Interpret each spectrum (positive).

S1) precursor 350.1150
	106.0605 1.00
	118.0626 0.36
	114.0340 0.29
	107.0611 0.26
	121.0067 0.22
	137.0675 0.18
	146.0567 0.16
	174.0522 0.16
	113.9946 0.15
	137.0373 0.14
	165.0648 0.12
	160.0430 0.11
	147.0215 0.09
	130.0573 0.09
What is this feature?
Tentatively Ampicillin, CC1(C)SC2C(NC(=O)C(N)c3ccccc3)C(=O)N2C1C(=O)O or a related isomer (C16H19N3O4S, [M+H]+). Retention time: 3.1 min.
Annotated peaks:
m/z 113.9946 C4H2O4+•
m/z 121.0067 C2H5N2O2S+
m/z 160.0430 C6H10NO2S+
m/z 165.0648 C8H9N2O2+
Possible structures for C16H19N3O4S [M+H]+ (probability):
Ampicillin, CC1(C)SC2C(NC(=O)C(N)c3ccccc3)C(=O)N2C1C(=O)O: 37%
something else: 63%

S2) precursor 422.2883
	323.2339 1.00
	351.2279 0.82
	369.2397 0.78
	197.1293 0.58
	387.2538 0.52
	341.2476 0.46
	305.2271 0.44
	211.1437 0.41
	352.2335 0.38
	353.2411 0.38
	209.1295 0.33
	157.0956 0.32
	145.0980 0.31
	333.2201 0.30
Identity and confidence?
C24H40NO5+; most likely C24H36O5 as [M+NH4]+. No structure assigned. Much of the strong signal is not assigned to this ion. Retention time: 4.7 min.

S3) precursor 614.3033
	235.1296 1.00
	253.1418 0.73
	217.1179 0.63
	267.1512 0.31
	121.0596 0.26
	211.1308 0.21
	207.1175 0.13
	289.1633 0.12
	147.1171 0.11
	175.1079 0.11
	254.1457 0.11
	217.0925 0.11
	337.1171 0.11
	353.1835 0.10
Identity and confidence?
Best ion formula, uncertain: C26H48NO15+. Another ion of the same compound would help confirm this. Retention time: 3.6 min.

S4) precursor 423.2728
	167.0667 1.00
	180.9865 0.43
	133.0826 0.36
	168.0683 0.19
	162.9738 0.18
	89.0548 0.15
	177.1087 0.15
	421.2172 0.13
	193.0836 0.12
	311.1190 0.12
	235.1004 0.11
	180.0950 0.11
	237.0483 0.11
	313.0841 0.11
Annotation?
Best ion formula, uncertain: C24H39O6+. This scan alone may not settle the call. Much of the strong signal is not assigned to this ion. Retention time: 3.9 min.

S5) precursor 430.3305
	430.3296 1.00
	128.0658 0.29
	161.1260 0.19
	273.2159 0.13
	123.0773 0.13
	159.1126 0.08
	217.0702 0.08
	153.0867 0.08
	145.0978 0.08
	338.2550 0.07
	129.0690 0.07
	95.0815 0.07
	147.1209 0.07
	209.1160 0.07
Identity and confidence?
Best ion formula, uncertain: C27H44NO3+. Retention time: 4.6 min.

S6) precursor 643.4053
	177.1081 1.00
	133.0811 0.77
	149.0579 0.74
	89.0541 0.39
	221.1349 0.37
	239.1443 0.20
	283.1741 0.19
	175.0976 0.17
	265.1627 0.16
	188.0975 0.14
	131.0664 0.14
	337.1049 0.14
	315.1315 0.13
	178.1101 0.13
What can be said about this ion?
Best ion formula, uncertain: C34H59O11+. This scan alone may not settle the call. Much of the strong signal is not assigned to this ion. Retention time: 4.2 min.

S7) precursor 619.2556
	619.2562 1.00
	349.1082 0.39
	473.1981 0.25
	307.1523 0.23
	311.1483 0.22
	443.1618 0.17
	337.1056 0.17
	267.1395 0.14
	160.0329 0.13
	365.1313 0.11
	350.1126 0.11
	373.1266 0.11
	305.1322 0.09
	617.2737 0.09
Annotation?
Best ion formula, uncertain: C26H44NaO15+. This scan alone may not settle the call. Retention time: 3.6 min.
Annotated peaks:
m/z 305.1322 C24H17+
m/z 311.1483 C16H23O6+
m/z 349.1082 C12H22NaO10+
m/z 473.1981 C20H34NaO11+
m/z 619.2562 C26H44NaO15+ precursor

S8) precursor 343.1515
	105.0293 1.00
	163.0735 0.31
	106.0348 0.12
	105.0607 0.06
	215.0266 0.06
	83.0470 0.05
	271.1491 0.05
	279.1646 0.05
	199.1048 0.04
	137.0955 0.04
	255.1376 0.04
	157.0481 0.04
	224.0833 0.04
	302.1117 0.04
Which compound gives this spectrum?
Composition C20H23O5+; not identified further. Much of the strong signal is not assigned to this ion. Retention time: 5.0 min.

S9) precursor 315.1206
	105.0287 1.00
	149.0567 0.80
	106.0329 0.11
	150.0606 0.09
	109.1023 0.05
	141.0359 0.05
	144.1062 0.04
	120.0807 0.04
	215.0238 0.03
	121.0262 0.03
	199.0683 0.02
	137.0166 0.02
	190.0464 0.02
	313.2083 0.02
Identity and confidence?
Composition C18H19O5+; not identified further. This scan alone may not settle the call. Much of the strong signal is not assigned to this ion. Retention time: 5.0 min.

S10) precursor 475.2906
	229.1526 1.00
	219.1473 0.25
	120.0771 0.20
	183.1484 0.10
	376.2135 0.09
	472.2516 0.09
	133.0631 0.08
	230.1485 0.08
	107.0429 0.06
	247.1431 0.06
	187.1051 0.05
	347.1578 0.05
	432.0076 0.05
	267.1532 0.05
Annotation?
Best ion formula, uncertain: C25H39N4O5+. Retention time: 4.0 min.

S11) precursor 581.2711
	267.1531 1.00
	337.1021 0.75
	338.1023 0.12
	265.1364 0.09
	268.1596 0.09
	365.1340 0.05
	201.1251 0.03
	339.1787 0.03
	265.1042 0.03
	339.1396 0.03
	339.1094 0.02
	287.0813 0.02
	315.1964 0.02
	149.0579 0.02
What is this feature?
Best ion formula, uncertain: C31H42NaO9+. This scan alone may not settle the call. Much of the strong signal is not assigned to this ion. Retention time: 3.3 min.

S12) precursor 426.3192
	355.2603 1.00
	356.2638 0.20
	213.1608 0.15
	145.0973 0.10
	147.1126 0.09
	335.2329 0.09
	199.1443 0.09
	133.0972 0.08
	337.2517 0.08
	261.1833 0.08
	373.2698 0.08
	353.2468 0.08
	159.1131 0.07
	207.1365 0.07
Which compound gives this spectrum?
Tentatively cholic acid, CC(CCC(=O)O)C1CCC2C3C(O)CC4CC(O)CCC4(C)C3CC(O)C12C or a related isomer (C24H40O5, [M+NH4]+). Likely class: Steroids and steroid derivatives. This scan alone may not settle the call. Retention time: 4.8 min.
Annotated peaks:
m/z 207.1365 C13H19O2+
m/z 337.2517 C24H33O+ loss of H11NO4
m/z 355.2603 C24H35O2+ loss of H9NO3
Possible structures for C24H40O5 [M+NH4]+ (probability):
cholic acid, CC(CCC(=O)O)C1CCC2C3C(O)CC4CC(O)CCC4(C)C3CC(O)C12C: 24%
1beta,3alpha,7alpha-Trihydroxy-5beta-cholan-24-oic Acid, CC(CCC(=O)O)C1CCC2C3C(O)CC4CC(O)CC(O)C4(C)C3CCC12C: 7%
CC(CCC(=O)O)C1CCC2C3C(O)CC4CC(O)CCC4(C)C3C(O)CC12C: 5%
avicholic acid, CC(CCC(=O)O)C1C(O)CC2C3C(O)CC4CC(O)CCC4(C)C3CCC21C: 5%
CC(C(=O)O)C(C)C1CCC2C3C(O)CC4CC(O)CCC4(C)C3CC(O)C12C: 4%
something else: 55%

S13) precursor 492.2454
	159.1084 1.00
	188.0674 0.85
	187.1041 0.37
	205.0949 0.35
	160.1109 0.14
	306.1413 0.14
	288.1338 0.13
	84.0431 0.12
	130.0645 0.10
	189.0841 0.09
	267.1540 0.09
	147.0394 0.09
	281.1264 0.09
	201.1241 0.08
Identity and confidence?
C23H34N5O7+; most likely C23H33N5O7 as [M+H]+. No structure assigned. This scan alone may not settle the call. Retention time: 3.5 min.
Annotated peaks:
m/z 130.0645 C9H8N+
m/z 147.0394 C4H7N2O4+
m/z 267.1540 C10H23N2O6+
m/z 288.1338 C15H18N3O3+
Possible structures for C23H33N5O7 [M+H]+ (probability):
CC(C)C(NC(=O)C(N)CO)C(=O)NC(C(=O)NC(Cc1c[nH]c2ccccc12)C(=O)O)C(C)O (in silico): 19%
something else: 81%

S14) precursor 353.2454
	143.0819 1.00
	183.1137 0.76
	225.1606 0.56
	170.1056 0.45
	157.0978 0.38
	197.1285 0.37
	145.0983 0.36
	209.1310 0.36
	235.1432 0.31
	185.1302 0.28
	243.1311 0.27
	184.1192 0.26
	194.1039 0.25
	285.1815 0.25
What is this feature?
Best ion formula, uncertain: C24H33O2+. This scan alone may not settle the call. Much of the strong signal is not assigned to this ion. Retention time: 5.2 min.

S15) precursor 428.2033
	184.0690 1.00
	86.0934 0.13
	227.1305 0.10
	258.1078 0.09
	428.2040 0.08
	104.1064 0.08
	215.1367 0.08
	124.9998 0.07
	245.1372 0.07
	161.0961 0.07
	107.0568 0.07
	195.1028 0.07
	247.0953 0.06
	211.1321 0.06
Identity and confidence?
Best ion formula, uncertain: C17H35NO9P+. Retention time: 3.4 min.

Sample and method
Organism: Homo sapiens
MS platform: maXis
Study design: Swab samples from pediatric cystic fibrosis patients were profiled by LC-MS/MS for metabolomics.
Clinical group: pediatric cystic fibrosis
Method: maXis LC-MS/MS
Data set: Pediatric CF samples
Tags: Cystic fibrosis, pediatric
